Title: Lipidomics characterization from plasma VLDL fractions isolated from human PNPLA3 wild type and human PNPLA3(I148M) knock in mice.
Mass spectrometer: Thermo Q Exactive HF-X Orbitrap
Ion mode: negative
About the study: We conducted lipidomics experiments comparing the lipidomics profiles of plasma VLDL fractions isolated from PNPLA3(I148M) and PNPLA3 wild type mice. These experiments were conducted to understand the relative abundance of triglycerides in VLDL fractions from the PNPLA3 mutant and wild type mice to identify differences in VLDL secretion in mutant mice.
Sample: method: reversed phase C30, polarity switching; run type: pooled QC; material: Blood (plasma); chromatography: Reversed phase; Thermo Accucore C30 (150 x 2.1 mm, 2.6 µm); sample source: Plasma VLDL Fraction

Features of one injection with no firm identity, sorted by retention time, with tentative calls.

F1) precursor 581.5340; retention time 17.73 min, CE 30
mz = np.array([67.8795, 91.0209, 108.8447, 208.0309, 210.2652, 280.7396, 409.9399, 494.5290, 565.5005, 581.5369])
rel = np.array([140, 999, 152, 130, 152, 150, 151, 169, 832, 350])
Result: Likely inorganic or metal-containing ion. The spectrum may be mixed.

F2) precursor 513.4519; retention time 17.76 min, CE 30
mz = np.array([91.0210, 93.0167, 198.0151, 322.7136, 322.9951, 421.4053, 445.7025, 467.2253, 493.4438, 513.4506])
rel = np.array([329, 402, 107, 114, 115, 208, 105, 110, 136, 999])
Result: Tentative composition C31H61O5-. Another ion of the same compound would help confirm this. Some main peaks are unassigned, so the spectrum may be mixed.

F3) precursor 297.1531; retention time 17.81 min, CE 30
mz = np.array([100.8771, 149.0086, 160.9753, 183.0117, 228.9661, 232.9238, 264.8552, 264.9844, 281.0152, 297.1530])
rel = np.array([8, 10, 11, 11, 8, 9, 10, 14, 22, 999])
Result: Tentative composition C16H25O3S-. The call may need more than this one scan.

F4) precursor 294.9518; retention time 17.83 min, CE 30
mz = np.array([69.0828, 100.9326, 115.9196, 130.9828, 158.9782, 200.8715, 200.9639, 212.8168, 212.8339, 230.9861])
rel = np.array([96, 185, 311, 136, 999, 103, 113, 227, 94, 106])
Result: Likely inorganic or metal-containing ion. A better scan would help confirm this.

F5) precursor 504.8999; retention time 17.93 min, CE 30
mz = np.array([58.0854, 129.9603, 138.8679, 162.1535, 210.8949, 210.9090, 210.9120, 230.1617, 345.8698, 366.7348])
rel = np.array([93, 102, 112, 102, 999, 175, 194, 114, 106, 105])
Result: Likely inorganic or metal-containing ion.

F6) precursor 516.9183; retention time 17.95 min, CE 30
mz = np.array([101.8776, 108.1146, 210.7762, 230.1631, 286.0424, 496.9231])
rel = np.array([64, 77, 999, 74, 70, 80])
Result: Likely inorganic or metal-containing ion.

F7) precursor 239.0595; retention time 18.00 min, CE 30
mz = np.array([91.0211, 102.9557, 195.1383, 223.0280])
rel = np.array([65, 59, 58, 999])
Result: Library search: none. Formula candidates: C11H12ClN2O2- 0.37.

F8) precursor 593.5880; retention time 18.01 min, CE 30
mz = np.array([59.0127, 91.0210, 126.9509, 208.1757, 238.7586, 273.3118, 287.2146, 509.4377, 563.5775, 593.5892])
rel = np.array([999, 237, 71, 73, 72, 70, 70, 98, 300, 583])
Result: Tentative composition C39H77O3-.

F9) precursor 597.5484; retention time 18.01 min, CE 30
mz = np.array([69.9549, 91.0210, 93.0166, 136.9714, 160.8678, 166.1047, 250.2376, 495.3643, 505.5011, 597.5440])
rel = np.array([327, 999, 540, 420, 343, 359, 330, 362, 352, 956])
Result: Tentative composition C37H73O5-. Another ion of the same compound would help confirm this. Some main peaks are unassigned, so the spectrum may be mixed.

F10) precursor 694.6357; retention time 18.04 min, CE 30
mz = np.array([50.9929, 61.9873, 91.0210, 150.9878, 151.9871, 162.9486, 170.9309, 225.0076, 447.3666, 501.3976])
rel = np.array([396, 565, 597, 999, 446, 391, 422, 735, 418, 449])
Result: Tentative composition C43H84NO5-. A better scan would help confirm this. Some main peaks are unassigned, so the spectrum may be mixed.

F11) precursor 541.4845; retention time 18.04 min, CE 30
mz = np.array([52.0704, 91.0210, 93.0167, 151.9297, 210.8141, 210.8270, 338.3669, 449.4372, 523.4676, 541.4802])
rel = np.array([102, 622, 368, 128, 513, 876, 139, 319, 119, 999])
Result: The ion is C33H65O5-. Another ion of the same compound would help confirm this. Some main peaks are unassigned, so the spectrum may be mixed.

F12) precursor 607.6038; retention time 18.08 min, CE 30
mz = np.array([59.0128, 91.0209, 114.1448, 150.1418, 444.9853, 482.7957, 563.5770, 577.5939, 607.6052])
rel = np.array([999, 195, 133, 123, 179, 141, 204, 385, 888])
ann = ["C2H3O2-", "", "", "", "", "", "C38H75O2- loss of C2H4O", "", "C40H79O3- precursor"]
Result: Tentative composition C40H79O3-.

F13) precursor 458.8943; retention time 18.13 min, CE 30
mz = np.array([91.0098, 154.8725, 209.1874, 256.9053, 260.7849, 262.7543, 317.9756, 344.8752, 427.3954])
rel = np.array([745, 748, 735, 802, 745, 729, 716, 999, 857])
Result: Likely inorganic or metal-containing ion.

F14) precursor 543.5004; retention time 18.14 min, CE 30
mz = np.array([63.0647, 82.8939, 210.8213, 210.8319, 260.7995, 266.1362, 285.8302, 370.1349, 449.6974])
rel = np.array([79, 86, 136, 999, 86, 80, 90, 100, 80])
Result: Likely inorganic or metal-containing ion.

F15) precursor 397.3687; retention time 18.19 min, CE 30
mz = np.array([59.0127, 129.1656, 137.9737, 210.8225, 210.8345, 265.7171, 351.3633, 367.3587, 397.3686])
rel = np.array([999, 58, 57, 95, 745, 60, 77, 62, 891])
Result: The ion is C25H49O3-.

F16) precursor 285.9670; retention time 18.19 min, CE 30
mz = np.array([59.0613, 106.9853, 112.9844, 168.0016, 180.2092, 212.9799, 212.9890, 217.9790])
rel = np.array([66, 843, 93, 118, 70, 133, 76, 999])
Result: Likely inorganic or metal-containing ion.

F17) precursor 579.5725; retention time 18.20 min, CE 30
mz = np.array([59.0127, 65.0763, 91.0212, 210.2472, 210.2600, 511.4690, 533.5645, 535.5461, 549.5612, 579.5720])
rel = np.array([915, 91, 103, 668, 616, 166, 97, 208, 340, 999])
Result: Tentative composition C38H75O3-.

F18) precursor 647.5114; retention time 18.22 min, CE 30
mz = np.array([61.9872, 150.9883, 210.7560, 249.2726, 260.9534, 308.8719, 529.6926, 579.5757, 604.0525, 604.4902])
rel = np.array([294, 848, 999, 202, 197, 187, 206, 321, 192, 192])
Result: Likely inorganic or metal-containing ion.

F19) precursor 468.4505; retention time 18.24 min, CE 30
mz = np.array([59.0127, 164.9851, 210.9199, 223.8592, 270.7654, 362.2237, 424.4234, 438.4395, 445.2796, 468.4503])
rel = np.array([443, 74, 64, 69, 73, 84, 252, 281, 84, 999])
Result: The ion is C30H59O3-. The selected precursor is its M+1 isotope peak. The spectrum may be mixed.

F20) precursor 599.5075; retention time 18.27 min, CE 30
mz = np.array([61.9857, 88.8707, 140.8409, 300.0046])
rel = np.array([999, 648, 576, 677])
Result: Likely inorganic or metal-containing ion. The spectrum may be mixed.

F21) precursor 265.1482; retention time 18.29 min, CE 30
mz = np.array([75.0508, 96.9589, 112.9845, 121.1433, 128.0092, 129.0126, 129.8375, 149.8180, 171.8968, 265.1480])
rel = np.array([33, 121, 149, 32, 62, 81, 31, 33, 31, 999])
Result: The ion is C12H25O4S-. A better scan would help confirm this.

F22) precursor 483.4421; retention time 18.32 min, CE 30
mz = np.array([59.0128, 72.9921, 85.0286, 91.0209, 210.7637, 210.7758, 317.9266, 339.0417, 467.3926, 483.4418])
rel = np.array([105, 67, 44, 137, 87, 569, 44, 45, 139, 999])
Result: Tentative composition C30H59O4-. The spectrum may be mixed.

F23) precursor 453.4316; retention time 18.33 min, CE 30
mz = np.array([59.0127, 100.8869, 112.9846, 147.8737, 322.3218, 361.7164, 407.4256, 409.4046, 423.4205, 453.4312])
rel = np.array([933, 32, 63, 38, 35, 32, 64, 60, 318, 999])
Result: The ion is C29H57O3-.

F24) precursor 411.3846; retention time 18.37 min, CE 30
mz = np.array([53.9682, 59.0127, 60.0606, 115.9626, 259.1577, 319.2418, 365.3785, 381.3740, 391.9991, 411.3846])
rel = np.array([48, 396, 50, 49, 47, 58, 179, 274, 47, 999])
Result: Tentative composition C26H51O3-. A better scan would help confirm this.

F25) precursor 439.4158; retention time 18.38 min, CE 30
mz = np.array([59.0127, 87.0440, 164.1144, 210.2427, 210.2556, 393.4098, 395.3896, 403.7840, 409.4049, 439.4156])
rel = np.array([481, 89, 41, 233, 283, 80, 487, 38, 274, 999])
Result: Tentative composition C28H55O3-. The call may need more than this one scan.

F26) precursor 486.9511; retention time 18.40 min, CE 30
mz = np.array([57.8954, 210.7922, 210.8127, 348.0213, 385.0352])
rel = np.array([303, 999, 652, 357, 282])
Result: Likely inorganic or metal-containing ion.

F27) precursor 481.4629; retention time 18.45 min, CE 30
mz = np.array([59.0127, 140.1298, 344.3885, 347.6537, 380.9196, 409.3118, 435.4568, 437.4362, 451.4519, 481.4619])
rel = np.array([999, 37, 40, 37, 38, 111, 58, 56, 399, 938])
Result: The ion is C31H61O3-.

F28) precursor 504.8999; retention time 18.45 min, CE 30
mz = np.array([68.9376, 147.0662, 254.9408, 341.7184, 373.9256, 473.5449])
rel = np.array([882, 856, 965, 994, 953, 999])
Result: Likely inorganic or metal-containing ion.

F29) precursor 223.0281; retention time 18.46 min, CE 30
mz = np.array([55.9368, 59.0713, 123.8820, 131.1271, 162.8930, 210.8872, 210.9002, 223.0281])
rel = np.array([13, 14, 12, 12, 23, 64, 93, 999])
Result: Likely inorganic or metal-containing ion.

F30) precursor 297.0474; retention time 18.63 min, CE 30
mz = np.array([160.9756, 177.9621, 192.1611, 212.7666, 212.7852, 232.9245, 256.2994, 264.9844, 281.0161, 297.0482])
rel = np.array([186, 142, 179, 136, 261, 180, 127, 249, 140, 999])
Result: Likely inorganic or metal-containing ion. The spectrum may be mixed.

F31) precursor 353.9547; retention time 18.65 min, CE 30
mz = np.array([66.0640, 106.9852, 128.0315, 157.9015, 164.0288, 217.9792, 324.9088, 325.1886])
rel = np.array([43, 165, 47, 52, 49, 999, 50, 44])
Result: Likely inorganic or metal-containing ion.

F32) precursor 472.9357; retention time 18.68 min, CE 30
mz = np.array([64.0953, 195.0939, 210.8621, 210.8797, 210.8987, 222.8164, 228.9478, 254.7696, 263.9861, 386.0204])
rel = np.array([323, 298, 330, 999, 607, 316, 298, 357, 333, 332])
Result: Likely inorganic or metal-containing ion. The spectrum may be mixed.

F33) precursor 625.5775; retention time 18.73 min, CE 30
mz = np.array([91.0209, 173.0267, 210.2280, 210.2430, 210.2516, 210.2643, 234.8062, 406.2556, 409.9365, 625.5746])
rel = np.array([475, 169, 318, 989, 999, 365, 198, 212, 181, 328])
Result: Tentative composition C39H77O5-. Another ion of the same compound would help confirm this. Some main peaks are unassigned, so the spectrum may be mixed.

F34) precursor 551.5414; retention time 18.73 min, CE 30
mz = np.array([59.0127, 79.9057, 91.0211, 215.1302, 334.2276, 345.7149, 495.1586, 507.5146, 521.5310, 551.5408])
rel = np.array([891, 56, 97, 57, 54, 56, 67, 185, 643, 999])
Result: The ion is C36H71O3-.
